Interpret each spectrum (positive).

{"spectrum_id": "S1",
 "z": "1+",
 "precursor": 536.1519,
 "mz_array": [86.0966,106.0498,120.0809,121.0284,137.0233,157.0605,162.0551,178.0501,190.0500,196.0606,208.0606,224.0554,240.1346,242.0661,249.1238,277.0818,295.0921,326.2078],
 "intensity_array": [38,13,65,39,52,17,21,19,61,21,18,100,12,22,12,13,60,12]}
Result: Tentative formulas, best first: C24H30N3O7S2+ 0.09. Small ions: 157.0605 C6H9N2O3+, 120.0809 C8H10N+, 106.0498 C3H8NO3+, 86.0966 C5H12N+. RT 4.5 min.

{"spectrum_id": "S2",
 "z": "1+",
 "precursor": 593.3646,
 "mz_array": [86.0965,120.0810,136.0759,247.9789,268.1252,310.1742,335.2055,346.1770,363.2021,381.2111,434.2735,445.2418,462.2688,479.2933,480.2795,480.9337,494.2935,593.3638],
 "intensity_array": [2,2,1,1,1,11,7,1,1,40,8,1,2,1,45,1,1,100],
 "ion": ["","C8H10N+","","","","C13H25N3NaO4+","","","","","C20H37N5NaO4+","","","","","","","precursor"]}
Result: Best ion formula, uncertain: C27H50N6NaO7+. RT 4.5 min.

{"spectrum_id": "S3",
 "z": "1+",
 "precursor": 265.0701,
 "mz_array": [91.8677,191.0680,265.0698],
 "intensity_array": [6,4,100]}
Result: Composition C12H10N4NaO2+; not identified further. This ion alone may not settle the call. RT 4.5 min.

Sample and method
Source: Escherichia coli
Mass spectrometer: Q Exactive
Preparation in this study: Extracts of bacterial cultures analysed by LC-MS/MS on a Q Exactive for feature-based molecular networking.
This injection: strain: Nissle
Study: LC-MS viewer Example Data E. coli Nissel
